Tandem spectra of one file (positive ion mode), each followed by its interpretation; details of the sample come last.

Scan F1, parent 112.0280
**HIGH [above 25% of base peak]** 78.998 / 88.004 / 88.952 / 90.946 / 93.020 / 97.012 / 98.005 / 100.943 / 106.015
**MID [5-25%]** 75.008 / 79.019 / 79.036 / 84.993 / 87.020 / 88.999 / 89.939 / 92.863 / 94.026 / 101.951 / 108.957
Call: No confident formula. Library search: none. Elutes at 6.8 min.

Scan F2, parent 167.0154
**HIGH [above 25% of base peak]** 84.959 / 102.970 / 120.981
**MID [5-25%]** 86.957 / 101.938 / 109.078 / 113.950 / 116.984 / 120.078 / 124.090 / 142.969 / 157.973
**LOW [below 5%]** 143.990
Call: Likely inorganic or metal-containing ion. Confidence 0.80. Elutes at 6.9 min.

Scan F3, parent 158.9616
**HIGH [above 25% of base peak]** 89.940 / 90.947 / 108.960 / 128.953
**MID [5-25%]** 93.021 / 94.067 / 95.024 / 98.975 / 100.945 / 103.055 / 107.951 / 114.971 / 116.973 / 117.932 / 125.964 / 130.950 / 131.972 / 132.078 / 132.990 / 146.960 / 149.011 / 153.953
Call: Likely inorganic or metal-containing ion. This scan alone may not settle the call. Confidence 0.78. Elutes at 7.0 min.

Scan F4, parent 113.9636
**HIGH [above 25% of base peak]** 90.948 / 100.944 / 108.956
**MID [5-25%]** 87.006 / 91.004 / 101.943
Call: Likely inorganic or metal-containing ion. Confidence 0.80. Elutes at 7.0 min.

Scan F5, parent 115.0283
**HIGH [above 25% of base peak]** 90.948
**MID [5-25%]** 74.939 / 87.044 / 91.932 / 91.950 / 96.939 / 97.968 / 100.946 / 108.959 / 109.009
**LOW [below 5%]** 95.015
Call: Likely inorganic or metal-containing ion. Confidence 0.80. Elutes at 6.8 min.

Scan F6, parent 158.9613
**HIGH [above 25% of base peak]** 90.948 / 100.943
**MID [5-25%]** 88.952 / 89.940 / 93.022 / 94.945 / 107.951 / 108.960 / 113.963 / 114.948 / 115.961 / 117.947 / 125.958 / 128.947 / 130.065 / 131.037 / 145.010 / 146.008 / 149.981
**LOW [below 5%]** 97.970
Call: Likely inorganic or metal-containing ion. This scan alone may not settle the call. Confidence 0.78. Elutes at 7.0 min.

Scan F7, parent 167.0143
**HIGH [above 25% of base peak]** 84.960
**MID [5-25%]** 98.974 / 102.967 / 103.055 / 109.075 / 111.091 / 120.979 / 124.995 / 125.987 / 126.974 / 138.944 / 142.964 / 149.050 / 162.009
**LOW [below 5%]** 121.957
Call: Likely inorganic or metal-containing ion. Confidence 0.80. Elutes at 6.9 min.

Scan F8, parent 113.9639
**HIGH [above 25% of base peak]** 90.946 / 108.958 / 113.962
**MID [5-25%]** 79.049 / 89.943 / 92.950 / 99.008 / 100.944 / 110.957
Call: Likely inorganic or metal-containing ion. Confidence 0.80. Elutes at 7.0 min.

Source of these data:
Mass spectrometer: maXis
Run details: run type: pooled QC
Title: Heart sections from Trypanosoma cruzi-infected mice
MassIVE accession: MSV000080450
